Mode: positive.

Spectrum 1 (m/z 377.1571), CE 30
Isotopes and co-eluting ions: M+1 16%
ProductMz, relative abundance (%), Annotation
377.1570, 47, precursor
345.1309, 31, C15H17N6O4+ (loss of CH4O)
216.0882, 100, C10H10N5O+
-> Likely COC(=O)NC(CCc1c(C)nc2n(C)c3nc[nH]c3c(=O)n12)C(=O)OC (C16H20N6O5, [M+H]+). Estimated probability 0.74. Observed at 1.4 min.
Ranked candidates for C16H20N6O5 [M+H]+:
COC(=O)NC(CCc1c(C)nc2n(C)c3nc[nH]c3c(=O)n12)C(=O)OC: 0.74
not listed: 0.26

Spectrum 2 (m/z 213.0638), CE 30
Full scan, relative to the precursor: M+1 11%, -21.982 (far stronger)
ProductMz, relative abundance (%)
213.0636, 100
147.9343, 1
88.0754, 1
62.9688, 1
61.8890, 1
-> Ion formula C10H10N2NaO2+; adduct and structure open. Another ion of the same compound would help confirm this. Observed at 1.6 min.

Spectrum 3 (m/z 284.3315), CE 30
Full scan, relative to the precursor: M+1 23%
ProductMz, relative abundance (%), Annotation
284.3312, 100, precursor
71.0843, 1, 
71.0797, 1, 
60.0810, 2, C3H10N+
-> [M]+ of C19H42N; probably cetrimonium, CCCCCCCCCCCCCCCC[N+](C)(C)C or a near isomer. Likely class: Organonitrogen compounds. Estimated probability 0.80. Observed at 1.6 min.
Ranked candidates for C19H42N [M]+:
cetrimonium, CCCCCCCCCCCCCCCC[N+](C)(C)C: 0.80
trimethyl(4,8,12-trimethyltridecyl)azanium, CC(C)CCCC(C)CCCC(C)CCC[N+](C)(C)C: 0.05
not listed: 0.15

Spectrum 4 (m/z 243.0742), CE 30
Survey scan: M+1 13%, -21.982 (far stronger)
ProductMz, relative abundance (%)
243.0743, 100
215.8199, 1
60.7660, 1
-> Ion formula C11H12N2NaO3+; adduct and structure open. Another ion of the same compound would help confirm this. Observed at 1.5 min.

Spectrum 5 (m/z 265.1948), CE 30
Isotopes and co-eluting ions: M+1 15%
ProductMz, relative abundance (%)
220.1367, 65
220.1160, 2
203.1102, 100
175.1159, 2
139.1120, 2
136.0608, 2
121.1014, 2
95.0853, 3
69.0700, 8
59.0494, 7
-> Neutral losses: C2H7N to 220.1367. Low-mass fragments fit 69.0700 C5H9+, 59.0494 C3H7O+. Ranked ion formulas (unconfirmed): C12H29N2O2S+, score 0.24. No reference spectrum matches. Observed at 1.6 min.

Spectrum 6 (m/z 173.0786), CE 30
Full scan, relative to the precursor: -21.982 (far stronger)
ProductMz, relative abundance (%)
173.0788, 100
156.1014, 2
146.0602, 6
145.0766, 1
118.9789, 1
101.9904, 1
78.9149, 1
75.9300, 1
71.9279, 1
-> Ion formula C6H14NaO4+; adduct and structure open. Another ion of the same compound would help confirm this. Observed at 1.5 min.

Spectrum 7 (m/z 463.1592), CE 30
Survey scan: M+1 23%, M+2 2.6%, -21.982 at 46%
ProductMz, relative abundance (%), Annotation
243.0742, 100, C11H12N2NaO3+
-> Ion formula C22H24N4NaO6+; adduct and structure open. Another ion of the same compound would help confirm this. Estimated probability 0.95. Observed at 1.5 min.

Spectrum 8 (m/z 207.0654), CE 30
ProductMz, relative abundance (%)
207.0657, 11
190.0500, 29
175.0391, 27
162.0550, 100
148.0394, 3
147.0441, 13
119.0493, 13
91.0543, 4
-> Ion formula C11H11O4+; adduct and structure open. May be an in-source fragment. Much of the strong signal is not assigned to this ion. The spectrum may be mixed. Observed at 1.5 min.

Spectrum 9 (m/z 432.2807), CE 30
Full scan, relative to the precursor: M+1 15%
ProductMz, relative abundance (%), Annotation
415.2543, 35, C18H39O10+ (loss of NH3)
221.1392, 4, C10H21O5+
217.0599, 4, 
177.1122, 24, C8H17O4+
133.0860, 74, C6H13O3+
119.0857, 9, C9H11+
89.0598, 100, C4H9O2+
87.0444, 4, C4H7O2+
-> Likely Nonaethylene glycol, OCCOCCOCCOCCOCCOCCOCCOCCOCCO (C18H38O10, [M+NH4]+). Likely class: Organooxygen compounds. Estimated probability 0.88. Observed at 1.6 min.
Ranked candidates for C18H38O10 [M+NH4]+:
Nonaethylene glycol, OCCOCCOCCOCCOCCOCCOCCOCCOCCO: 0.88
not listed: 0.12

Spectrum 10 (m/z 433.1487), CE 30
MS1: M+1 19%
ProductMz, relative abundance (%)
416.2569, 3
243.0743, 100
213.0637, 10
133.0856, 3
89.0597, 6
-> Low-mass fragments fit 89.0597 C4H9O2+. Ranked ion formulas (unconfirmed): C16H26N4O8P+, score 0.44. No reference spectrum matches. Observed at 1.5 min.

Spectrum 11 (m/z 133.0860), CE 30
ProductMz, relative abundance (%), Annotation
95.3361, 9, 
91.5189, 8, 
89.0600, 100, C4H9O2+ (loss of C2H4O)
60.7041, 12, 
-> Ion formula C6H13O3+; adduct and structure open. This scan alone may not settle the call. Estimated probability 0.98. Observed at 1.5 min.
Ranked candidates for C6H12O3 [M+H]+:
Paraldehyde, CC1OC(C)OC(C)O1: 0.34
not listed: 0.66

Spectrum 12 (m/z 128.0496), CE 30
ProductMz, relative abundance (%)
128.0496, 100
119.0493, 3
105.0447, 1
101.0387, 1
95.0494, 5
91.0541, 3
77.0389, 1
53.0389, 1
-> Ion formula C9H6N+; adduct and structure open. May be an in-source fragment. Observed at 1.5 min.

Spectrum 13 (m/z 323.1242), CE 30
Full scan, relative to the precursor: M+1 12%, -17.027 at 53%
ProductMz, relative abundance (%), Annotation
306.0975, 7, C15H16NO6+ (loss of NH3)
130.0653, 100, C9H8N+
-> Ion formula C15H19N2O6+; adduct and structure open. Estimated probability 0.99. Observed at 1.6 min.
Ranked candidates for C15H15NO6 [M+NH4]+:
O=C1OC2C(O)COC2(O)C1(O)Cc1c[nH]c2ccccc12: 0.18
O=C1OC2C(O)COC2(OCc2c[nH]c3ccccc23)C1O: 0.06
not listed: 0.76

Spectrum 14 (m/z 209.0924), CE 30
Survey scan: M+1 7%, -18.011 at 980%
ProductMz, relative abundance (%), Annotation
209.0930, 7, precursor
150.0551, 100, C8H8NO2+ (loss of C2H5NO)
-> Ion formula probably C10H13N2O3+. Estimated probability 0.68. Observed at 1.6 min.

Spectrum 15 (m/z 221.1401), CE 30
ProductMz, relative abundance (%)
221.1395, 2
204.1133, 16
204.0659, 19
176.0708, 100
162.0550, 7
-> Ion formula C10H22NO2S+; adduct and structure open. What was isolated is the M+1 isotope of that ion. The spectrum may be mixed. Observed at 1.6 min.

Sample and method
Organism: Arabidopsis thaliana
Acquired on: Thermo Q Exactive HF hybrid Orbitrap
Sample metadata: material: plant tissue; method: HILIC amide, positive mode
Study: Arabidopsis Nit1 knockout metabolomics
